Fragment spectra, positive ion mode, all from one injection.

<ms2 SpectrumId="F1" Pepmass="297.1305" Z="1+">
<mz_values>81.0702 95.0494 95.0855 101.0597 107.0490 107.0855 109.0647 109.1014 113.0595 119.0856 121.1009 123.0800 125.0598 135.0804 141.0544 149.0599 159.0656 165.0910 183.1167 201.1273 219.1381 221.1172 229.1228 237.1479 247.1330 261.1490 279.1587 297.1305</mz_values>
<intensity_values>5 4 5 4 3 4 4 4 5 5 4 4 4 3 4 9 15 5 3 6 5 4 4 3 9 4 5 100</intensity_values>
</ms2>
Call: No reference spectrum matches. No formula scored well. By mass alone: 121.1009 C9H13+, 119.0856 C9H11+, 109.1014 C8H13+, 107.0855 C8H11+, 95.0855 C7H11+, 95.0494 C6H7O+, 81.0702 C6H9+. It comes off at 7.1 min.

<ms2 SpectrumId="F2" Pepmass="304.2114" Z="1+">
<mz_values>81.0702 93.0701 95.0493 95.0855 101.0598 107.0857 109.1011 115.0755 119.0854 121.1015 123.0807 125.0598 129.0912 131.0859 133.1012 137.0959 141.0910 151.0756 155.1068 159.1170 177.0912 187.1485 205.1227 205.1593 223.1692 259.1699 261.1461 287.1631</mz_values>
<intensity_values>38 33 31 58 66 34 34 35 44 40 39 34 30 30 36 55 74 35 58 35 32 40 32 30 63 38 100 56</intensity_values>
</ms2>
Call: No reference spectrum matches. No formula scored well. By mass alone: 159.1170 C12H15+, 131.0859 C10H11+, 121.1015 C9H13+, 115.0755 C6H11O2+, 109.1011 C8H13+, 107.0857 C8H11+, 95.0855 C7H11+, 93.0701 C7H9+, 81.0702 C6H9+. It comes off at 7.2 min.

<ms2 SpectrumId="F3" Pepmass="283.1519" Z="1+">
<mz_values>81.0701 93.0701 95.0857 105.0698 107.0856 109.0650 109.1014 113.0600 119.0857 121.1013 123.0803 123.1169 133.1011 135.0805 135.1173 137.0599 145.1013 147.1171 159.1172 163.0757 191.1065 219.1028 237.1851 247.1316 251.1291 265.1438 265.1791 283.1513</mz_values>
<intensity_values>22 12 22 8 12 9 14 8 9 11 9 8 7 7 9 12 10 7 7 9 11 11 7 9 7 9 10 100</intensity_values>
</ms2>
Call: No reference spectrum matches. No formula scored well. Precursor loses 2 H2O to 247.1316. By mass alone: 159.1172 C12H15+, 147.1171 C11H15+, 145.1013 C11H13+, 133.1011 C10H13+, 123.1169 C9H15+, 121.1013 C9H13+, 119.0857 C9H11+, 113.0600 C6H9O2+, 109.1014 C8H13+, 107.0856 C8H11+, 105.0698 C8H9+, 95.0857 C7H11+, 93.0701 C7H9+, 81.0701 C6H9+. It comes off at 7.3 min.

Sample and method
Source given for the study: environmental samples
Instrument: Q Exactive
Preparation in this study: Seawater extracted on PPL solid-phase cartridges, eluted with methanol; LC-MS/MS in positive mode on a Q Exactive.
Sample: extract: PPL solid-phase extraction; method: positive mode; material: seawater dissolved organic matter
Study: Marine DOM Hawaii K-Bay Survey
